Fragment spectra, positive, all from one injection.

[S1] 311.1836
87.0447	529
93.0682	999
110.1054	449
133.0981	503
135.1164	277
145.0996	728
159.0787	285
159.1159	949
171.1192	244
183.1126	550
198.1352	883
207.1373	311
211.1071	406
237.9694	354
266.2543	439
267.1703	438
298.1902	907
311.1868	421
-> Low-mass fragments fit 159.1159 C12H15+, 135.1164 C10H15+, 87.0447 C4H7O2+. tR 433 s.

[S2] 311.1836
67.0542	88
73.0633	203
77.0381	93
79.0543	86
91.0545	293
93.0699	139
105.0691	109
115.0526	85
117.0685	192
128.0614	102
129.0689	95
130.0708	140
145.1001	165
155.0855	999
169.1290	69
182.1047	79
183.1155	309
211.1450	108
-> Ion formula probably C17H27O5+. Confidence 0.57. tR 433 s.
Annotated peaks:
67.0542 = C5H7+
77.0381 = C6H5+
79.0543 = C6H7+
91.0545 = C7H7+
93.0699 = C7H9+
105.0691 = C8H9+
128.0614 = C10H8+•
129.0689 = C10H9+
145.1001 = C11H13+
155.0855 = C12H11+
183.1155 = C14H15+

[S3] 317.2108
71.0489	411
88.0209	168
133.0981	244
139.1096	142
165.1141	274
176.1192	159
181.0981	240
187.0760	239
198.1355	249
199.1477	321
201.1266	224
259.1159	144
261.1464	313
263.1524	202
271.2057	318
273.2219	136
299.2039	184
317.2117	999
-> C20H29O3+; most likely C20H28O3 as [M+H]+. No structure assigned. tR 433 s.

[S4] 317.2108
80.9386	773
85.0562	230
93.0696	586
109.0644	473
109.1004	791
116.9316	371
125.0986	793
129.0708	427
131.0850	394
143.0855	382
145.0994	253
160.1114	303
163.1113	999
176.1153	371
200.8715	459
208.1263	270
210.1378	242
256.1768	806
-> C20H29O3+; most likely C20H28O3 as [M+H]+. No structure assigned. Some main peaks are unassigned, so the spectrum may be mixed. tR 434 s.

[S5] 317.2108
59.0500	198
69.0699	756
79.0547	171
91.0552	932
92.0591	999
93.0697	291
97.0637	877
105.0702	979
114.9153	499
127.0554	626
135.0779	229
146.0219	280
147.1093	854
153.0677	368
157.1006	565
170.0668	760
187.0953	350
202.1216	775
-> Ion formula probably C20H29O3+. Some main peaks are unassigned, so the spectrum may be mixed. tR 434 s.

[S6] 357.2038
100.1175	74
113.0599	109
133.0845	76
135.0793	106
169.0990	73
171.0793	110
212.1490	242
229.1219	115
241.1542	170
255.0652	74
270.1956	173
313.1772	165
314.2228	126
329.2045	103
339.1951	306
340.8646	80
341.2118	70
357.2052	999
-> Ion formula probably C20H30NaO4+. A better scan would help confirm this. tR 434 s.

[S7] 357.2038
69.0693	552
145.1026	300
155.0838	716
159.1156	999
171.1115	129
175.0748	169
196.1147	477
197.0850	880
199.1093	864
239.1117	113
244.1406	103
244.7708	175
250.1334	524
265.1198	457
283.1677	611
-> C20H30NaO4+; most likely C20H30O4 as [M+Na]+. No structure assigned. A better scan would help confirm this. Confidence 0.73. tR 434 s.
Annotated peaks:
69.0693 = C5H9+
159.1156 = C12H15+
175.0748 = C11H11O2+
199.1093 = C12H16NaO+

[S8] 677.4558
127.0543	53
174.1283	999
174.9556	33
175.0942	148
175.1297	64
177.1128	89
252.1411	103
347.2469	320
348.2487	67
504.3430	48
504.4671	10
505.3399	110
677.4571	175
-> Low-mass fragments fit 174.1283 C12H16N+, 127.0543 C10H7+. tR 435 s.

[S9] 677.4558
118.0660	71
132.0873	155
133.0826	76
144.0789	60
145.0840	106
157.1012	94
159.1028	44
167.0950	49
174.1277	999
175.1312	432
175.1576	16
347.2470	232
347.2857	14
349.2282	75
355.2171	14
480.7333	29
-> Low-mass fragments fit 174.1277 C12H16N+, 157.1012 C12H13+, 118.0660 C8H8N+. tR 435 s.

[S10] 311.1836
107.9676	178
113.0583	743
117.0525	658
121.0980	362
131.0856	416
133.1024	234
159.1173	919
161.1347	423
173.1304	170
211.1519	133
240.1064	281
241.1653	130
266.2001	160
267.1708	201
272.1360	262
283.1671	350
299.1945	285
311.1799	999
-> Low-mass fragments fit 159.1173 C12H15+, 131.0856 C10H11+. tR 435 s.

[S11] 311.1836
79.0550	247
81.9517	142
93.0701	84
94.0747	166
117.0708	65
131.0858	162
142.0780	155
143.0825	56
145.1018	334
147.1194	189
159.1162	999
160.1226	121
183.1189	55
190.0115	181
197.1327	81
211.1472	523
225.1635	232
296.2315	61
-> Low-mass fragments fit 159.1162 C12H15+, 145.1018 C11H13+, 131.0858 C10H11+, 93.0701 C7H9+, 79.0550 C6H7+. Candidate ion formulas, none certain: C17H27O5+ (score 0.22, explains 60%). tR 435 s.

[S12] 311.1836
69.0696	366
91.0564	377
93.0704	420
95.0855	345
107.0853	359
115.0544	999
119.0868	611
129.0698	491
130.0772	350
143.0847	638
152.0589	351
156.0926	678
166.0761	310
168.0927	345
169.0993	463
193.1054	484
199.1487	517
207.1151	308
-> Ion formula probably C17H27O5+. Confidence 0.54. tR 435 s.
Annotated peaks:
69.0696 = C5H9+
93.0704 = C7H9+
95.0855 = C7H11+
107.0853 = C8H11+
115.0544 = C9H7+
129.0698 = C10H9+
130.0772 = C10H10+•
143.0847 = C11H11+
156.0926 = C12H12+•
168.0927 = C13H12+•
199.1487 = C15H19+

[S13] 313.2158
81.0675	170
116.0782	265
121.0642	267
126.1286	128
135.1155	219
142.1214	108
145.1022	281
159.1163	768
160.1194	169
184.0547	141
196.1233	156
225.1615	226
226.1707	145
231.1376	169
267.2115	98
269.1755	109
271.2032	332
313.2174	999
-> Ion formula probably C21H29O2+. tR 436 s.

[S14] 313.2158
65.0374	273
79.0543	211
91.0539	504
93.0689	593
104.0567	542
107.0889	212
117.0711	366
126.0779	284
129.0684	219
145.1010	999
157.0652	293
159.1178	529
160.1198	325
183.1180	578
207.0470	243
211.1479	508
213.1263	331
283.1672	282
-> C21H29O2+; most likely C21H28O2 as [M+H]+. No structure assigned. tR 436 s.

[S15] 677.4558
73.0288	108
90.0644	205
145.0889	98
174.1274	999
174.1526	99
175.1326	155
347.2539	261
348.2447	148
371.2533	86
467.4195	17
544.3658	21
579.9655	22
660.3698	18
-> Low-mass fragments fit 174.1274 C12H16N+, 73.0288 C3H5O2+. tR 436 s.

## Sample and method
Organism: Tolypocladium inflatum
Acquired on: 6545 Q-TOF LC/MS
Preparation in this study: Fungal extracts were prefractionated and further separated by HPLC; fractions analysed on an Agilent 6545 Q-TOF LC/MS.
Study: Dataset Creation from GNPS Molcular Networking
